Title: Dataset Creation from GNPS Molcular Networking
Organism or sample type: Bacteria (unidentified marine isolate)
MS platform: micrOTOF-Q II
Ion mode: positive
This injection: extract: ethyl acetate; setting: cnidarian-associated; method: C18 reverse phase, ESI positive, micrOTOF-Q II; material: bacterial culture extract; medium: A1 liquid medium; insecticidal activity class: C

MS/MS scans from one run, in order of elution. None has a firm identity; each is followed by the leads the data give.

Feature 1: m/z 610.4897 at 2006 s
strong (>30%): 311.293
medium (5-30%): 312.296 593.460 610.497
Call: [M+NH4]+ of C32H64O9; a weak lead is CCCCCCCCCCCCCCCCCC(=O)OCCOCCOCCOCCOCCOCCOCCO or something close to it. Class: Fatty Acyls. Confidence 0.57.
Chance of each structure for C32H64O9 [M+NH4]+: CCCCCCCCCCCCCCCCCC(=O)OCCOCCOCCOCCOCCOCCOCCO (0.57) | not listed (0.43)
Fragment ions: 593.460: C32H65O9+ loss of NH3 | 311.293: C20H39O2+

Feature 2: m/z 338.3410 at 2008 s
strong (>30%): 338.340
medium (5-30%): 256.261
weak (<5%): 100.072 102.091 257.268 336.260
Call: [M+H]+ of C22H43NO; probably N-cyclohexylhexadecanamide, CCCCCCCCCCCCCCCC(=O)NC1CCCCC1 or a near isomer. Confidence 0.74.
Chance of each structure for C22H43NO [M+H]+: N-cyclohexylhexadecanamide, CCCCCCCCCCCCCCCC(=O)NC1CCCCC1 (0.74) | not listed (0.26)
Fragment ions: 338.340: C22H44NO+ (precursor) | 256.261: C16H34NO+ loss of C6H10 | 102.091: C5H12NO+

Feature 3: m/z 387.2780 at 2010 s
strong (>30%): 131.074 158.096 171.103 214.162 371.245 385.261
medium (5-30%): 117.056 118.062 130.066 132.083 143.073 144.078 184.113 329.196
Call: Ion formula probably C27H35N2+.

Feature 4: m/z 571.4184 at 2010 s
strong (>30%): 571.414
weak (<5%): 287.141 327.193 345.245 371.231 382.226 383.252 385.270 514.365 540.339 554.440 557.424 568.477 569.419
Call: Ion formula probably C30H60NaO8+. This ion alone may not settle the call.

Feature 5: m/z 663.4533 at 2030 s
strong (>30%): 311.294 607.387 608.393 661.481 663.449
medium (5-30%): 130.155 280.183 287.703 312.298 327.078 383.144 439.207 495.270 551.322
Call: Ion formula probably C42H64O4P+.

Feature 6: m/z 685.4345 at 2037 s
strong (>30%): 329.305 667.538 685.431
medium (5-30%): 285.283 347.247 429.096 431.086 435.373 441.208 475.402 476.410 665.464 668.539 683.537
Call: Composition C42H63NaO4P+; not identified further. This ion alone may not settle the call.

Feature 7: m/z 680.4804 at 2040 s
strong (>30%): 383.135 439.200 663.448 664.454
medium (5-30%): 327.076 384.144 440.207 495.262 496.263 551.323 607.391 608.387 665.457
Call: [M+NH4]+ of C42H63O4P, probably Tris(2,4-di-tert-butylphenyl)phosphate, CC(C)(C)c1ccc(OP(=O)(Oc2ccc(C(C)(C)C)cc2C(C)(C)C)Oc2ccc(C(C)(C)C)cc2C(C)(C)C)c(C(C)(C)C)c1. Confidence 0.83.
Chance of each structure for C42H63O4P [M+NH4]+: Tris(2,4-di-tert-butylphenyl)phosphate, CC(C)(C)c1ccc(OP(=O)(Oc2ccc(C(C)(C)C)cc2C(C)(C)C)Oc2ccc(C(C)(C)C)cc2C(C)(C)C)c(C(C)(C)C)c1 (0.83) | not listed (0.17)
Fragment ions: 663.448: C42H64O4P+ loss of NH3 | 608.387: C37H55NO4P+ loss of C5H12 | 607.391: C38H56O4P+ loss of C4H11N | 551.323: C34H48O4P+ | 495.262: C30H40O4P+ | 439.200: C26H32O4P+ | 383.135: C22H24O4P+

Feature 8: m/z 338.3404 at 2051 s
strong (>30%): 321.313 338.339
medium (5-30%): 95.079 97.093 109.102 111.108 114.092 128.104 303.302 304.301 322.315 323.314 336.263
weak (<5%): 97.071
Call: Ion formula probably C22H44NO+. Confidence 0.73.
Fragment ions: 338.339: C22H44NO+ (precursor) | 321.313: C22H41O+ loss of NH3 | 304.301: C21H38N+ loss of CH6O | 303.302: C22H39+ loss of H2O + NH3 | 114.092: C6H12NO+ | 109.102: C8H13+

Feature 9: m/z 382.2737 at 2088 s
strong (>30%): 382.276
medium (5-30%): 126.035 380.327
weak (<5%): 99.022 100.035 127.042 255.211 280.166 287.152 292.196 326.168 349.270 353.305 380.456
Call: Likely formula C22H39NO2S ([M+H]+, ion C22H40NO2S+). This scan alone may not settle the call. Confidence 0.71.
Chance of each structure for C22H39NO2S [M+H]+: CCCCCCCCCCCCCCCC(=O)OCCc1scnc1C (in silico) (0.17) | not listed (0.83)
Fragment ions: 382.276: C22H40NO2S+ (precursor) | 126.035: C6H8NS+

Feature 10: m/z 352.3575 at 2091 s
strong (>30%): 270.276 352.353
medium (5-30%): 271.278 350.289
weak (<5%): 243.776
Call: Ion formula probably C23H46NO+. Confidence 0.59.
Fragment ions: 352.353: C23H46NO+ (precursor) | 270.276: C17H36NO+ loss of C6H10

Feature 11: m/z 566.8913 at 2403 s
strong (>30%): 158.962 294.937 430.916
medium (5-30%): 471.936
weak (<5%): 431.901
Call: Reads as inorganic or metal-containing ion. Confidence 0.80.
